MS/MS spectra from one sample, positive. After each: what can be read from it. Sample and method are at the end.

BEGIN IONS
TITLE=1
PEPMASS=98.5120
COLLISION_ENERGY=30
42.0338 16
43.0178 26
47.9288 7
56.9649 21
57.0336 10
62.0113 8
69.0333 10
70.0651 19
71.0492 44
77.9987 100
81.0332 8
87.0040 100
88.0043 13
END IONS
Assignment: Unassigned. RT 2.7 min.

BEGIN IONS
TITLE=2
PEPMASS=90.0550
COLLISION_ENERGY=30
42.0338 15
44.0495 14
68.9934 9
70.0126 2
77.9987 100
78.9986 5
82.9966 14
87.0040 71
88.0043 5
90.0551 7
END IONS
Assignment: C3H8NO2+; most likely C3H7NO2 as [M+H]+. No structure assigned. Some main peaks are unassigned, so the spectrum may be mixed. The spectrum may be mixed. RT 2.7 min.

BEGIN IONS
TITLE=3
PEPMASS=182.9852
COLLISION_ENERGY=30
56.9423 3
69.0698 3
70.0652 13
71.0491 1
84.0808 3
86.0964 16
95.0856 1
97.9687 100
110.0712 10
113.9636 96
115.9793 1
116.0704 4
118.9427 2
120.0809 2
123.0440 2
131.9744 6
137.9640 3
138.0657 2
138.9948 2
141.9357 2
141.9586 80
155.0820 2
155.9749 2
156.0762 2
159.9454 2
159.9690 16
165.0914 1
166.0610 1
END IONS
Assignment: Reads as inorganic or metal-containing ion. RT 2.7 min.

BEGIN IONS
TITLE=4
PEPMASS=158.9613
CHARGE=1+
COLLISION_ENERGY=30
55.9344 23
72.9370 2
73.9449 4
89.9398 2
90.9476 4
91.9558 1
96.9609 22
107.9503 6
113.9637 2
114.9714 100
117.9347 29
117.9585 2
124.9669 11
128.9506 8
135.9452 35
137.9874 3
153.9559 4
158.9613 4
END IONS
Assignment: Reads as inorganic or metal-containing ion. RT 2.7 min.

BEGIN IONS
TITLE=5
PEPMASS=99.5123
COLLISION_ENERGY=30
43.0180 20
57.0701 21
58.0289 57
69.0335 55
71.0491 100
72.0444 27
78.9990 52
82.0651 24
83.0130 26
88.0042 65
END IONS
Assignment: No confident match or formula. The spectrum may be mixed. RT 2.7 min.

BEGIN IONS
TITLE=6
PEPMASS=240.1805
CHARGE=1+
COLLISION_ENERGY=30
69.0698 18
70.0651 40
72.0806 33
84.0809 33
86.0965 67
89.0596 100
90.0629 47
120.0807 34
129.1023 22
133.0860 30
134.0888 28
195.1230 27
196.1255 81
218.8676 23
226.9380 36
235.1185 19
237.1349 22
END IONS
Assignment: Ion formula C10H26NO5+; adduct and structure open. Class: Organooxygen compounds. This scan alone may not settle the call. RT 2.7 min.
Peak formulas, by exact mass: 195.1230 C8H19O5+ | 89.0596 C4H9O2+ | 69.0698 C5H9+

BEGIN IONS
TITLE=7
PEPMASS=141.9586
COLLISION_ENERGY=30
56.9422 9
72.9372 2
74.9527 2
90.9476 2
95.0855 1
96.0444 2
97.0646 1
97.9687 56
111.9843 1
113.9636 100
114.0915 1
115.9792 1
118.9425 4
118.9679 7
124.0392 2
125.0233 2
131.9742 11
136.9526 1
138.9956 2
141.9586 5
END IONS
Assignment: Reads as inorganic or metal-containing ion. RT 2.7 min.

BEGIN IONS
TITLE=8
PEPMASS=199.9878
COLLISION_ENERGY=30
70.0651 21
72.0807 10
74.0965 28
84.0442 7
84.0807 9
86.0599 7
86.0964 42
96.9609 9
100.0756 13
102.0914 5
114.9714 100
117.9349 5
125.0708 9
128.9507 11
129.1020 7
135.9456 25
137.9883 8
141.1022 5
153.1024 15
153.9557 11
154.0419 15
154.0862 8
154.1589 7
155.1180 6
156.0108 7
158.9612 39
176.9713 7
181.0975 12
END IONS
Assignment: Reads as metal adduct ion. RT 2.7 min.

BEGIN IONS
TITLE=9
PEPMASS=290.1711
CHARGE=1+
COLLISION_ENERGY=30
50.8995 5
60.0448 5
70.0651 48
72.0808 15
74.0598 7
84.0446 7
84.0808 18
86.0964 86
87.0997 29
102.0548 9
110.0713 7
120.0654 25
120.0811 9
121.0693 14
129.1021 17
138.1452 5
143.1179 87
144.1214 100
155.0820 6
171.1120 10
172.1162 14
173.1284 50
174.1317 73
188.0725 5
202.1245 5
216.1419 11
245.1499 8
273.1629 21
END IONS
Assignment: C12H24N3O5+; most likely C12H23N3O5 as [M+H]+. No structure assigned. This scan alone may not settle the call. RT 2.7 min.
Peak formulas, by exact mass: 245.1499 C11H21N2O4+ | 173.1284 C8H17N2O2+ | 171.1120 C8H15N2O2+ | 155.0820 C7H11N2O2+ | 143.1179 C7H15N2O+ | 129.1021 C6H13N2O+ | 120.0811 C8H10N+ | 120.0654 C4H10NO3+ | 110.0713 C5H8N3+ | 102.0548 C4H8NO2+ | 86.0964 C5H12N+ | 84.0808 C5H10N+ | 84.0446 C4H6NO+ | 74.0598 C3H8NO+ | 72.0808 C4H10N+ | 70.0651 C4H8N+ | 60.0448 C2H6NO+
Possible structures for C12H23N3O5 [M+H]+ (probability): Gly-Thr-Ile, CCC(C)C(NC(=O)C(NC(=O)CN)C(C)O)C(=O)O (0.07) | Ser-Ala-Ile, CCC(C)C(NC(=O)C(C)NC(=O)C(N)CO)C(=O)O (0.04) | Gly-Ile-Thr, CCC(C)C(NC(=O)CN)C(=O)NC(C(=O)O)C(C)O (0.03) | not listed (0.86)

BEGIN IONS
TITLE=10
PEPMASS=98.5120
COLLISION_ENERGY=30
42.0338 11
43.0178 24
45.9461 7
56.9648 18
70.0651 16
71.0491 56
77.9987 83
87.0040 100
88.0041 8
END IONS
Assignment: Unassigned. RT 2.8 min.

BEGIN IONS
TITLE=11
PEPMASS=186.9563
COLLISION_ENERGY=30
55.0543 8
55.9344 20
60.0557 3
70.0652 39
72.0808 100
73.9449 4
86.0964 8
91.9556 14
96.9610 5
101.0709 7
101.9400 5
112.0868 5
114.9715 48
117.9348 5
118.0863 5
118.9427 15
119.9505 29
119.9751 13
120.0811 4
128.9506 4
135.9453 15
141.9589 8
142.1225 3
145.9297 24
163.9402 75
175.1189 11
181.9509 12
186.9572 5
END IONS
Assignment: Reads as inorganic or metal-containing ion. RT 2.8 min.

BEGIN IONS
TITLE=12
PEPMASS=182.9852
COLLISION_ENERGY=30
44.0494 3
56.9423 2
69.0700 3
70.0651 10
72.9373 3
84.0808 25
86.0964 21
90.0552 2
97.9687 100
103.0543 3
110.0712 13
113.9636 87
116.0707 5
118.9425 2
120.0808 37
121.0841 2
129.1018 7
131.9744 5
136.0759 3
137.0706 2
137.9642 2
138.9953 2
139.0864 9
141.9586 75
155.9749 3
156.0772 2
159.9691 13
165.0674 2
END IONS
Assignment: Reads as inorganic or metal-containing ion. RT 2.8 min.

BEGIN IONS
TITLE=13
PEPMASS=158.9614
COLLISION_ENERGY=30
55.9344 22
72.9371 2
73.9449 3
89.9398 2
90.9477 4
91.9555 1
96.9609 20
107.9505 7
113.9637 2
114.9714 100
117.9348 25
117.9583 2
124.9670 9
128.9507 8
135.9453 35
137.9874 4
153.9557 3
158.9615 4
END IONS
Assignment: Reads as inorganic or metal-containing ion. RT 2.8 min.

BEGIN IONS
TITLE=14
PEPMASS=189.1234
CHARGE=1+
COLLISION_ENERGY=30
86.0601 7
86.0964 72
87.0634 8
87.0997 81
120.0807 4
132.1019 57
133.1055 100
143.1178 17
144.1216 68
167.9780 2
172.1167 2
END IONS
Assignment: C8H17N2O3+; most likely C8H16N2O3 as [M+H]+. No structure assigned. Some main peaks are unassigned, so the spectrum may be mixed. RT 2.8 min.

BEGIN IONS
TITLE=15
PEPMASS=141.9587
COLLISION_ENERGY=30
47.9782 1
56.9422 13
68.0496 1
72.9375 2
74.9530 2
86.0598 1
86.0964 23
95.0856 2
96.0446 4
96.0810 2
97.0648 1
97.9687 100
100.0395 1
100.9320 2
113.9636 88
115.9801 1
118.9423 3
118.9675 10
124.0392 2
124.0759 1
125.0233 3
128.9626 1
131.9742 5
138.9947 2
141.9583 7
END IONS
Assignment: Reads as inorganic or metal-containing ion. RT 2.8 min.

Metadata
Species: Lacticaseibacillus casei
Acquired on: Thermo Orbitrap Exploris 120
Dose: 1.5 mM
Medium: MRS
Treatment: hydrogen peroxide oxidative stress
Genotype: wild type
Method: positive ion mode, reversed phase
Time: 2 hours
Material: bacterial cells
Study: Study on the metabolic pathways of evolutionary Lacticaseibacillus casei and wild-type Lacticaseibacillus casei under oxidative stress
